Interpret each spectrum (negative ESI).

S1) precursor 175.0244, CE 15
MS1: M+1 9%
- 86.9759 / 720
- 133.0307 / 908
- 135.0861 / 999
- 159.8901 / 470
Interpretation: Composition C6H7O6-; not identified further. A better scan would help confirm this. Some main peaks are unassigned, so the spectrum may be mixed. Elutes at 6.6 min.

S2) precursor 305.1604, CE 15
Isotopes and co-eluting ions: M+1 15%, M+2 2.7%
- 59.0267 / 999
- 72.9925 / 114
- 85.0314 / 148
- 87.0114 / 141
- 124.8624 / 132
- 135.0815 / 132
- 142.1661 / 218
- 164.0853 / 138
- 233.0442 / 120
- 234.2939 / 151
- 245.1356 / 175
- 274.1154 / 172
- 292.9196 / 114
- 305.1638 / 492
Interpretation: Ion formula probably C14H25O7-. A better scan would help confirm this. Some main peaks are unassigned, so the spectrum may be mixed. Elutes at 6.8 min.

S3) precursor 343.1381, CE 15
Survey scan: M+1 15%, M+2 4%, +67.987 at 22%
- 71.0151 / 63 = C3H3O2-
- 73.0294 / 39
- 79.9580 / 34
- 85.0298 / 65 = C4H5O2-
- 99.0109 / 43
- 113.0235 / 213 = C5H5O3-
- 167.1075 / 999 = C10H15O2-
- 168.1097 / 94
- 183.0132 / 49 = C4H7O8-
- 183.0813 / 39
- 193.0316 / 36
- 255.0701 / 34
- 285.1862 / 84
- 285.1935 / 41
Interpretation: C16H23O8-; most likely C16H24O8 as [M-H]-. No structure assigned. A better scan would help confirm this. Elutes at 6.5 min.

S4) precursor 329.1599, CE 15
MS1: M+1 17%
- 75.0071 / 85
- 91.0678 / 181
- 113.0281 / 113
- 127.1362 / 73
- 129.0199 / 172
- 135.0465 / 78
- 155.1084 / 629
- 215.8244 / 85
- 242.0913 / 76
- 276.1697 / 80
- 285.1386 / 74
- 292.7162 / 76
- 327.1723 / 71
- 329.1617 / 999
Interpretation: Ion formula probably C16H25O7-. Elutes at 6.7 min.

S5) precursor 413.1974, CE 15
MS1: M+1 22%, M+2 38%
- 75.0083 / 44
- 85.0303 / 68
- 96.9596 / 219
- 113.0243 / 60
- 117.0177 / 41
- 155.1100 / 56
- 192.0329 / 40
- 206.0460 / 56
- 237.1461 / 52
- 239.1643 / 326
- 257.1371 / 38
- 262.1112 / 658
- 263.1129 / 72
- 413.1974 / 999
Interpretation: Formula: undetermined. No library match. Elutes at 6.6 min.

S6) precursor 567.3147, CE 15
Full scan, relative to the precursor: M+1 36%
- 113.0250 / 11 = C5H5O3-
- 117.0195 / 9 = C4H5O4-
- 189.9699 / 7
- 275.0299 / 7
- 345.2804 / 16 = C23H37O2-
- 391.2836 / 84 = C24H39O4-
- 392.2888 / 37
- 433.2884 / 15
- 505.3148 / 68 = C29H45O7- (loss of CH2O3)
- 506.3183 / 17
- 523.3144 / 8
- 523.3223 / 17
- 543.8405 / 11
- 567.3156 / 999 = C30H47O10- (precursor)
Interpretation: Tentatively deoxycholic acid 3-glucuronide, CC(CCC(=O)O)C1CCC2C3CCC4CC(OC5OC(C(=O)O)C(O)C(O)C5O)CCC4(C)C3CC(O)C12C or a related isomer (C30H48O10, [M-H]-). Elutes at 7.0 min.
Chance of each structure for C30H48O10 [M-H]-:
  deoxycholic acid 3-glucuronide, CC(CCC(=O)O)C1CCC2C3CCC4CC(OC5OC(C(=O)O)C(O)C(O)C5O)CCC4(C)C3CC(O)C12C, p=0.48
  hyodeoxycholate 6-O-(beta-glucuronate), CC(CCC(=O)O)C1CCC2C3CC(OC4OC(C(=O)O)C(O)C(O)C4O)C4CC(O)CCC4(C)C3CCC12C, p=0.06
  something else, p=0.46

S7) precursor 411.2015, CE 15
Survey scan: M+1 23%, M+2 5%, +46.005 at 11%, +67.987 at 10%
- 71.0137 / 36 = C3H3O2-
- 85.0295 / 55 = C4H5O2-
- 113.0249 / 139 = C5H5O3-
- 129.0173 / 59
- 167.1078 / 140 = C10H15O2-
- 182.0483 / 37
- 235.1329 / 55 = C14H19O3-
- 235.1708 / 112 = C15H23O2-
- 237.1478 / 96 = C14H21O3-
- 239.1650 / 195 = C14H23O3-
- 308.3669 / 37
- 349.7307 / 64
- 393.1893 / 44 = C21H29O7- (loss of H2O)
- 411.2022 / 999 = C21H31O8- (precursor)
Interpretation: Ion formula probably C21H31O8-. Elutes at 6.7 min.

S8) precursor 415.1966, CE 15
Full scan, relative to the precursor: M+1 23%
- 85.0279 / 60
- 85.0315 / 114
- 113.0255 / 136 = C5H5O3-
- 197.1555 / 96 = C12H21O2-
- 223.1732 / 66
- 227.1395 / 66
- 239.1651 / 719 = C14H23O3-
- 241.1811 / 548 = C14H25O3-
- 242.1798 / 69
- 255.1592 / 61 = C14H23O4-
- 283.1924 / 70 = C16H27O4-
- 355.2089 / 70
- 399.2023 / 107
- 415.1967 / 999 = C20H31O9- (precursor)
Interpretation: Ion formula probably C20H31O9-. Elutes at 6.8 min.

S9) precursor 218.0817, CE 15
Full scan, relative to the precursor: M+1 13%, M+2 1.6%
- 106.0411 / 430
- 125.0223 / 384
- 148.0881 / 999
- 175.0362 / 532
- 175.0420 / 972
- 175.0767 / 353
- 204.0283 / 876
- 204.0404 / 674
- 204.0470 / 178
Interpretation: Ion formula probably C12H12NO3-. A better scan would help confirm this. Some main peaks are unassigned, so the spectrum may be mixed. Elutes at 6.4 min.

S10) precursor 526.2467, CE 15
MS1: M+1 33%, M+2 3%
- 74.0238 / 14
- 96.9603 / 27
- 353.2323 / 21
- 402.2982 / 40
- 446.2899 / 999 = C26H40NO5- (loss of SO3)
- 447.2933 / 304
- 448.2974 / 51
- 526.2466 / 968 = C26H40NO8S- (precursor)
Interpretation: Ion formula probably C26H40NO8S-. Elutes at 6.7 min.

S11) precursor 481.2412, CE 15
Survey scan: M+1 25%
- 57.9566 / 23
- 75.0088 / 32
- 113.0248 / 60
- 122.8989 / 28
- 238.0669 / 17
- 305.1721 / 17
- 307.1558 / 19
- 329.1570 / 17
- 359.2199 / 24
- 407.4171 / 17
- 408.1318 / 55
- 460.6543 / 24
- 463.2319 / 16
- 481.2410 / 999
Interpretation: Composition C25H37O9-; not identified further. A better scan would help confirm this. Elutes at 6.5 min.

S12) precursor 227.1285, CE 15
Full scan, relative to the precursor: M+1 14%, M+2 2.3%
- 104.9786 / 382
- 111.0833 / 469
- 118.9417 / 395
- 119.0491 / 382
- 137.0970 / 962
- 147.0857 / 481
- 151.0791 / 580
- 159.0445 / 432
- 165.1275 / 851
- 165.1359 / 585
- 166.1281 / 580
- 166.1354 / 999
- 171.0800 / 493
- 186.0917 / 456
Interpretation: Ion formula probably C12H19O4-. Some main peaks are unassigned, so the spectrum may be mixed. Elutes at 6.9 min.

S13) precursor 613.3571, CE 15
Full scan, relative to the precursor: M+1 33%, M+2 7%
- 113.0244 / 6 = C5H5O3-
- 495.3325 / 8 = C28H47O7-
- 595.3449 / 9 = C32H51O10- (loss of H2O)
- 613.3574 / 999 = C32H53O11- (precursor)
Interpretation: Ion formula probably C32H53O11-. Elutes at 6.9 min.

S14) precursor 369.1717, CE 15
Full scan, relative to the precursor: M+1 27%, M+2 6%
- 96.9598 / 330 = HO4S- hydrogen sulfate
- 98.9562 / 25
- 197.0620 / 11
- 209.1311 / 8
- 227.1671 / 13
- 235.0944 / 10
- 239.1668 / 10
- 288.1593 / 16
- 289.1622 / 7
- 321.3968 / 8
- 325.2004 / 15 = C18H29O5- (loss of CS)
- 326.1018 / 9
- 326.2039 / 8
- 369.1725 / 999 = C19H29O5S- (precursor)
Interpretation: Likely epiandrosterone sulfate, CC12CCC3C(CCC4CC(OS(=O)(=O)O)CCC43C)C1CCC2=O (C19H30O5S, [M-H]-). Likely class: Steroids and steroid derivatives. A better scan would help confirm this. Elutes at 6.6 min.
Chance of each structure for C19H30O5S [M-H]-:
  epiandrosterone sulfate, CC12CCC3C(CCC4CC(OS(=O)(=O)O)CCC43C)C1CCC2=O, p=0.73
  4-androsten-3beta,17beta-diol 17-sulfate, CC12CCC(O)C=C1CCC1C2CCC2(C)C(OS(=O)(=O)O)CCC12, p=0.04
  something else, p=0.23

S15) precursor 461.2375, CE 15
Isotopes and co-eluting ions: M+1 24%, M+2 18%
- 85.0304 / 111 = C4H5O2-
- 113.0243 / 69 = C5H5O3-
- 232.0639 / 63
- 243.1032 / 75 = C15H15O3-
- 267.2010 / 55
- 268.1992 / 48
- 285.2075 / 370 = C16H29O4-
- 287.2025 / 56 = C19H27O2-
- 360.1171 / 46
- 415.2119 / 111
- 415.2201 / 48
- 418.2966 / 60
- 420.3114 / 85
- 461.2382 / 999 = C22H37O10- (precursor)
Interpretation: Ion formula probably C22H37O10-. Elutes at 7.0 min.

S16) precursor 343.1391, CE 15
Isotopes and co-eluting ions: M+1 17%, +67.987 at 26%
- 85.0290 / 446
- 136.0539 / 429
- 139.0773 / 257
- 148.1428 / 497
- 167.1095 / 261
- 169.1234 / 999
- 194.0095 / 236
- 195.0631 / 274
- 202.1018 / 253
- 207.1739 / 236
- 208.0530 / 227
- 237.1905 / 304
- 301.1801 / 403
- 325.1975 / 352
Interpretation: Ion formula probably C16H23O8-. Some main peaks are unassigned, so the spectrum may be mixed. Elutes at 6.9 min.

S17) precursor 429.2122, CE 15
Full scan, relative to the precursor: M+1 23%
- 59.0145 / 88 = C2H3O2-
- 85.0296 / 176 = C4H5O2-
- 95.0137 / 78 = C5H3O2-
- 113.0243 / 229 = C5H5O3-
- 145.0145 / 67 = C5H5O5-
- 219.1370 / 76
- 253.1440 / 142 = C14H21O4-
- 253.1811 / 999 = C15H25O3-
- 254.1840 / 149
- 255.1812 / 69
- 255.1940 / 74
- 257.1772 / 332 = C14H25O4-
- 360.1492 / 86
- 429.2109 / 150 = C21H33O9- (precursor)
Interpretation: C21H33O9-; most likely C21H34O9 as [M-H]-. No structure assigned. Elutes at 6.7 min.

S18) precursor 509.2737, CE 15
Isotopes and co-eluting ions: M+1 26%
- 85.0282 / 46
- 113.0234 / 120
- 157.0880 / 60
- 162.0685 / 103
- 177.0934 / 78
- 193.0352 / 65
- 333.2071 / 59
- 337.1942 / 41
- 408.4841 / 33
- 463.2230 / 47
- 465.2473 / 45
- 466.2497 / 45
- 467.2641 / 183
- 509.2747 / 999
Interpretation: Neutral losses: C2H2O to 467.2641. Formula: undetermined. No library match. Elutes at 6.9 min.

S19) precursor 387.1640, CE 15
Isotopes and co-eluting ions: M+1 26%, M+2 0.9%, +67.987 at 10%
- 85.0293 / 419 = C4H5O2-
- 96.9584 / 257
- 96.9617 / 510
- 113.0239 / 990 = C5H5O3-
- 117.0200 / 185 = C4H5O4-
- 130.9669 / 219
- 165.0914 / 999 = C10H13O2-
- 200.0478 / 272
- 213.1495 / 565 = C12H21O3-
- 215.1640 / 949 = C12H23O3-
- 341.1652 / 208
- 371.1658 / 246
- 387.1611 / 299
- 387.1685 / 275 = C18H27O9- (precursor)
Interpretation: C18H27O9-; most likely C18H28O9 as [M-H]-. No structure assigned. A better scan would help confirm this. Elutes at 6.5 min.

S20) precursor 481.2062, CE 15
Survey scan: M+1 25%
- 101.0264 / 96
- 113.0244 / 223 = C5H5O3-
- 136.0513 / 114
- 136.0555 / 191
- 149.0629 / 112
- 175.0239 / 128 = C6H7O6-
- 232.0956 / 81
- 246.1647 / 86
- 305.1741 / 999 = C18H25O4-
- 306.1798 / 136
- 307.1617 / 87
- 413.2180 / 156
- 419.2111 / 92 = C23H31O7- (loss of CH2O3)
- 481.2071 / 869 = C24H33O10- (precursor)
Interpretation: Ion formula probably C24H33O10-. Elutes at 6.9 min.

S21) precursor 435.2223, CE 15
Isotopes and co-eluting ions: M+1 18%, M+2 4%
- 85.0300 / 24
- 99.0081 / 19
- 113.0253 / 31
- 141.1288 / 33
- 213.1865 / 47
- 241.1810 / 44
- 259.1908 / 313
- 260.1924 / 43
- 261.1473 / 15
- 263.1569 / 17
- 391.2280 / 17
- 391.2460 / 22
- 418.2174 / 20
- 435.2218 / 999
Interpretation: Neutral losses: C6H8O6 to 259.1908. Formula: undetermined. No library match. Elutes at 6.9 min.

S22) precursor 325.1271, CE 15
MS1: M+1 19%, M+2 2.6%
- 85.0299 / 51 = C4H5O2-
- 113.0244 / 21
- 130.1396 / 112
- 134.0717 / 59
- 149.0966 / 999 = C10H13O-
- 150.0977 / 28
- 150.1008 / 60
- 151.1112 / 20
- 181.9865 / 13
- 185.0616 / 13
- 225.0547 / 14
- 230.0571 / 35
- 235.2834 / 23
- 325.1269 / 18 = C16H21O7- (precursor)
Interpretation: Ion formula probably C16H21O7-. A better scan would help confirm this. Elutes at 6.6 min.

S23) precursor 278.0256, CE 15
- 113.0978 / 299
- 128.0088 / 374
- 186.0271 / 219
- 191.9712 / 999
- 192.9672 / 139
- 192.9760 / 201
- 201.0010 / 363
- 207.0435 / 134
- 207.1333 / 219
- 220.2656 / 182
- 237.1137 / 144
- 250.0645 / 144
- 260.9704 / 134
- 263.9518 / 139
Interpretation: Likely inorganic or metal-containing ion. A better scan would help confirm this. Elutes at 7.0 min.

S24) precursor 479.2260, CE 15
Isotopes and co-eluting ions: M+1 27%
- 75.0085 / 163 = C2H3O3-
- 85.0291 / 184 = C4H5O2-
- 99.0068 / 73
- 113.0240 / 318 = C5H5O3-
- 237.1485 / 60 = C14H21O3-
- 285.1841 / 53 = C19H25O2-
- 287.2033 / 88 = C19H27O2-
- 303.1947 / 77 = C19H27O3-
- 305.1738 / 71 = C18H25O4-
- 363.2135 / 52
- 411.1814 / 58 = C24H27O6- (loss of CH8O3)
- 421.2225 / 69 = C23H33O7- (loss of C2H2O2)
- 463.2323 / 223
- 479.2250 / 999 = C25H35O9- (precursor)
Interpretation: C25H35O9-; most likely C25H36O9 as [M-H]-. No structure assigned. A better scan would help confirm this. Elutes at 6.5 min.
Chance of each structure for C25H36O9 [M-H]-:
  11-Oxo-androsterone glucuronide, CC12CC(=O)C3C(CCC4CC(OC5OC(C(=O)O)C(O)C(O)C5O)CCC43C)C1CCC2=O, p=0.13
  something else, p=0.87

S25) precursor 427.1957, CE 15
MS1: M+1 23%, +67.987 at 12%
- 71.0135 / 66 = C3H3O2-
- 85.0294 / 149 = C4H5O2-
- 113.0249 / 256 = C5H5O3-
- 179.1452 / 247 = C12H19O-
- 189.9723 / 86
- 191.1440 / 118 = C13H19O-
- 191.9707 / 71
- 193.0387 / 60
- 207.1393 / 57 = C13H19O2-
- 223.1353 / 95 = C13H19O3-
- 253.1447 / 999 = C14H21O4-
- 253.1830 / 146 = C15H25O3-
- 255.1927 / 63
- 427.1968 / 112 = C21H31O9- (precursor)
Interpretation: Ion formula probably C21H31O9-. Elutes at 7.0 min.

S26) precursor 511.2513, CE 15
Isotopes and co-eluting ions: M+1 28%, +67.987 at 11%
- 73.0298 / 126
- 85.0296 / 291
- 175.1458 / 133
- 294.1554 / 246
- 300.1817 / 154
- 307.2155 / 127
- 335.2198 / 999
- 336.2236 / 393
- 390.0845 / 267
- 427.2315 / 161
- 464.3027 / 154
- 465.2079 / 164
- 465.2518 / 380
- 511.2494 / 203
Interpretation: Composition C26H39O10-; not identified further. A better scan would help confirm this. Elutes at 6.5 min.

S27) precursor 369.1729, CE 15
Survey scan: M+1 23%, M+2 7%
- 79.9581 / 7
- 96.9604 / 139 = HO4S-
- 369.1730 / 999 = C19H29O5S- (precursor)
Interpretation: C19H29O5S-; most likely C19H30O5S as [M-H]-. No structure assigned. Likely class: Steroids and steroid derivatives. Elutes at 7.1 min.
Chance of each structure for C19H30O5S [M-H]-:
  epiandrosterone sulfate, CC12CCC3C(CCC4CC(OS(=O)(=O)O)CCC43C)C1CCC2=O, p=0.30
  4-androsten-3beta,17beta-diol 17-sulfate, CC12CCC(O)C=C1CCC1C2CCC2(C)C(OS(=O)(=O)O)CCC12, p=0.16
  CC12CCCC1C1CC=C3CC(OS(=O)(=O)O)CC(O)C3(C)C1CC2, p=0.04
  CC12CCCC1C1CC=C3CCCC(O)(OS(=O)(=O)O)C3(C)C1CC2, p=0.03
  something else, p=0.47

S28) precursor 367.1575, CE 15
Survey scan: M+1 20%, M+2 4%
- 96.9609 / 676 = HO4S-
- 99.0816 / 46 = C6H11O-
- 114.0271 / 46
- 130.0873 / 42
- 193.1256 / 98 = C9H21O2S-
- 242.0739 / 47
- 249.2179 / 52
- 259.0211 / 56
- 278.2115 / 37
- 299.1914 / 38
- 302.1413 / 70
- 307.2238 / 60
- 345.1584 / 44
- 367.1579 / 999 = C19H27O5S- (precursor)
Interpretation: Ion formula probably C19H27O5S-. Elutes at 7.0 min.
Chance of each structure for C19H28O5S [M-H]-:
  dehydroepiandrosterone sulfate, CC12CCC3C(CC=C4CC(OS(=O)(=O)O)CCC43C)C1CCC2=O, p=0.25
  testosterone sulfate, CC12CCC(=O)C=C1CCC1C2CCC2(C)C(OS(=O)(=O)O)CCC12, p=0.06
  something else, p=0.69

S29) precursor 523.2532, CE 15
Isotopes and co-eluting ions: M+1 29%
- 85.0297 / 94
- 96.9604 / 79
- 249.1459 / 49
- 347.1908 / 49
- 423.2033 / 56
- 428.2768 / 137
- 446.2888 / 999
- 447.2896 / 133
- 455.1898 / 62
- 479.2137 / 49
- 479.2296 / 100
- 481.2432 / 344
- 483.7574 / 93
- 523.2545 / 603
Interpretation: Neutral losses: C2H2O to 481.2432. Formula: undetermined. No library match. Elutes at 6.7 min.

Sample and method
Mass spectrometer: Waters SYNAPT G2-S
